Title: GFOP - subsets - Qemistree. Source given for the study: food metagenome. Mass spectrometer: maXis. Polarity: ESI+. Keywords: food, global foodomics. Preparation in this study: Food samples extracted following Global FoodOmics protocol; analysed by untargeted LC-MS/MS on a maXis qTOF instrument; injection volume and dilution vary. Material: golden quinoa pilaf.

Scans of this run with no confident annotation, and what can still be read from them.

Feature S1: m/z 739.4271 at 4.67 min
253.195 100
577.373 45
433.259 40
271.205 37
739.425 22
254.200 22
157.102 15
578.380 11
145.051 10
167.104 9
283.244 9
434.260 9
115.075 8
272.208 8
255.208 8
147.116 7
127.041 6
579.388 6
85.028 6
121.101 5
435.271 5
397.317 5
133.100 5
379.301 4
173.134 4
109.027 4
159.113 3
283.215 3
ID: Neutral losses: C6H10O5 to 577.373. Peaks explained: 577.373 C33H53O8+, 433.259 C25H37O6+, 253.195 C19H25+. Tentatively CC(CCC1(O)OC2CC3C4CC=C5CC(OC6OC(CO)C(O)C(O)C6O)CCC5(C)C4CCC3(C)C2C1C)COC1OC(CO)C(O)C(O)C1O or a related isomer (C39H64O14, [M+H-H2O]+). Class: Steroids and steroid derivatives. Confidence 0.51.
Structure candidates, most likely first: CC(CCC1(O)OC2CC3C4CC=C5CC(OC6OC(CO)C(O)C(O)C6O)CCC5(C)C4CCC3(C)C2C1C)COC1OC(CO)C(O)C(O)C1O as [M+H-H2O]+: 13% | Funkioside C, CC1CCC2(OC1)OC1CC3C4CC=C5CC(OC6OC(CO)C(OC7OC(CO)C(O)C(O)C7O)C(O)C6O)CCC5(C)C4CCC3(C)C1C2C as [M+H]+: 13% | Melongoside F, CC1CCC2(OC1)OC1CC3C4CC=C5CC(OC6OC(CO)C(O)C(O)C6OC6OC(CO)C(O)C(O)C6O)CCC5(C)C4CCC3(C)C1C2C as [M+H]+: 7% | CC1CCC2(OC1)OC1CC3C4CC=C5CC(OC6OC(CO)C(O)C(OC7OC(CO)C(O)C(O)C7O)C6O)CCC5(C)C4CCC3(C)C1C2C as [M+H]+: 4% | other: 63%

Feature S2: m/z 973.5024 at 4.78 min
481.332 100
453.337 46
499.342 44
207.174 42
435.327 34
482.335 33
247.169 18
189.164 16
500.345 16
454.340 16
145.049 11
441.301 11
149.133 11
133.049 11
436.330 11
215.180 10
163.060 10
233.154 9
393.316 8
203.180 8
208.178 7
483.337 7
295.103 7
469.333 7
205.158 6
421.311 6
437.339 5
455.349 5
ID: Tentatively COC(=O)C1(C)CCC2(C(=O)OC3OC(CO)C(O)C(O)C3O)CCC3(C)C(=CCC4C5(C)CCC(OC6OCC(O)C(OC7OC(CO)C(O)C(O)C7O)C6O)C(C)(CO)C5CCC43C)C2C1 or a related isomer (C48H76O20, [M+H]+). Class: Prenol lipids. Confidence 0.52.
Structure candidates for C48H76O20 [M+H]+, most likely first: Esculentoside L, COC(=O)C1(C)CCC2(C(=O)OC3OC(CO)C(O)C(O)C3O)CCC3(C)C(=CCC4C5(C)CCC(OC6OCC(OC7OC(CO)C(O)C(O)C7O)C(O)C6O)C(C)(CO)C5CCC43C)C2C1: 15% | COC(=O)C1(C)CCC2(C(=O)OC3OC(CO)C(O)C(O)C3O)CCC3(C)C(=CCC4C5(C)CCC(OC6OCC(O)C(OC7OC(CO)C(O)C(O)C7O)C6O)C(C)(CO)C5CCC43C)C2C1: 3% | COC(=O)C1(C)CCC2(C(=O)OC3OC(CO)C(O)C(O)C3O)CCC3(C)C(=CCC4C5(C)CCC(OC6OCC(O)C(O)C6OC6OC(CO)C(O)C(O)C6O)C(C)(CO)C5CCC43C)C2C1: 3% | other: 79%

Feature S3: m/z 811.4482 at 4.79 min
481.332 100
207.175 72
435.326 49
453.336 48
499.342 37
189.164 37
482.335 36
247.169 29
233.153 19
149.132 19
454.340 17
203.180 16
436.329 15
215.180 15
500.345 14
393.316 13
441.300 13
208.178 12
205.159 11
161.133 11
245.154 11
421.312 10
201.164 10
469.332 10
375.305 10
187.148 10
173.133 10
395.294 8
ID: Main product ions: 481.332 C31H45O4+, 207.175 C14H23O+. Tentatively Esculentoside C, COC(=O)C1(C)CCC2(C(=O)O)CCC3(C)C(=CCC4C5(C)CCC(OC6OCC(OC7OC(CO)C(O)C(O)C7O)C(O)C6O)C(C)(CO)C5CCC43C)C2C1 or a related isomer (C42H66O15, [M+H]+). Class: Prenol lipids. Confidence 0.52.
Structure candidates for C42H66O15 [M+H]+, most likely first: Esculentoside C, COC(=O)C1(C)CCC2(C(=O)O)CCC3(C)C(=CCC4C5(C)CCC(OC6OCC(OC7OC(CO)C(O)C(O)C7O)C(O)C6O)C(C)(CO)C5CCC43C)C2C1: 13% | COC(=O)C1(C)CCC2(C(=O)OC3OC(CO)C(O)C(O)C3O)CCC3(C)C(=CCC4C5(C)CCC(OC6OCC(O)C(O)C6O)C(C)(CO)C5CCC43C)C2C1: 13% | COC(=O)C1(C)CCC2(C(=O)O)CCC3(C)C(=CCC4C5(C)CCC(OC6OCC(O)C(O)C6OC6OC(CO)C(O)C(O)C6O)C(C)(CO)C5CCC43C)C2C1: 7% | other: 67%

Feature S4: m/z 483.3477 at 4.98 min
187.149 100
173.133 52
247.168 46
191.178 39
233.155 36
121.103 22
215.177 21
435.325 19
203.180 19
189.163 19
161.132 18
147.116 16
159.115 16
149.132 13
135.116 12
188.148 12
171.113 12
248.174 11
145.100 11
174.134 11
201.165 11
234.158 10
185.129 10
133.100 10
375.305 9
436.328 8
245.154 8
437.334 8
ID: Small ions: 173.133 C13H17+, 171.113 C8H15N2O2+, 161.132 C12H17+, 135.116 C10H15+.

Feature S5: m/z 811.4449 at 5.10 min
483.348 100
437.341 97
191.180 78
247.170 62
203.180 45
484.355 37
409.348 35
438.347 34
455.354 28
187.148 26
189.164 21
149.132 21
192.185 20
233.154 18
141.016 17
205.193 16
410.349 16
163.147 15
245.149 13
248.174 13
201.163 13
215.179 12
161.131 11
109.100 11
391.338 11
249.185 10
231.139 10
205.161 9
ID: Main product ions: 483.348 C31H47O4+, 437.341 C30H45O2+, 409.348 C29H45O+, 247.170 C16H23O2+, 203.180 C15H23+, 191.180 C14H23+. Likely formula C42H66O15 ([M+H]+, ion C42H67O15+). Confidence 0.74.

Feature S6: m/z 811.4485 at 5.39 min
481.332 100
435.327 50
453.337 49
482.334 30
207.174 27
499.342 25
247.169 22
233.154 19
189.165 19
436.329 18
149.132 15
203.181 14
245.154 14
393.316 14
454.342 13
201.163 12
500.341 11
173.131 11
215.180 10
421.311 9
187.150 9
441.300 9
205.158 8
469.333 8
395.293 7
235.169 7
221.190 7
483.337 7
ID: Fragments: 481.332 C31H45O4+, 435.327 C30H43O2+. Tentatively Esculentoside C, COC(=O)C1(C)CCC2(C(=O)O)CCC3(C)C(=CCC4C5(C)CCC(OC6OCC(OC7OC(CO)C(O)C(O)C7O)C(O)C6O)C(C)(CO)C5CCC43C)C2C1 or a related isomer (C42H66O15, [M+H]+). Class: Prenol lipids. Confidence 0.52.
Structure candidates for C42H66O15 [M+H]+, most likely first: Esculentoside C, COC(=O)C1(C)CCC2(C(=O)O)CCC3(C)C(=CCC4C5(C)CCC(OC6OCC(OC7OC(CO)C(O)C(O)C7O)C(O)C6O)C(C)(CO)C5CCC43C)C2C1: 13% | COC(=O)C1(C)CCC2(C(=O)OC3OC(CO)C(O)C(O)C3O)CCC3(C)C(=CCC4C5(C)CCC(OC6OCC(O)C(O)C6O)C(C)(CO)C5CCC43C)C2C1: 13% | COC(=O)C1(C)CCC2(C(=O)O)CCC3(C)C(=CCC4C5(C)CCC(OC6OCC(O)C(O)C6OC6OC(CO)C(O)C(O)C6O)C(C)(CO)C5CCC43C)C2C1: 7% | other: 67%

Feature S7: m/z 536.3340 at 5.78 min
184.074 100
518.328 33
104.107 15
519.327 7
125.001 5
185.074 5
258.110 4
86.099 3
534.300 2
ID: Fragments: 258.110 C8H21NO6P+, 184.074 C5H15NO4P+, 104.107 C5H14NO+. Likely formula C26H50NO8P ([M+H]+, ion C26H51NO8P+). Class: Glycerophospholipids. Confidence 0.80.

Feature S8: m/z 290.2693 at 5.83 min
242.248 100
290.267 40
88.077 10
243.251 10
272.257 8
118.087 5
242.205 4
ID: Fragment formulas: 242.248 C15H32NO+, 118.087 C5H12NO2+. Likely formula C16H35NO3 ([M+H]+, ion C16H36NO3+). Class: Organonitrogen compounds. Confidence 0.81.
Structure candidates for C16H35NO3 [M+H]+, most likely first: N,N-bis(2-hydroxyethyl)dodecan-1-amine oxide, CCCCCCCCCCCC[N+]([O-])(CCO)CCO: 46% | other: 54%
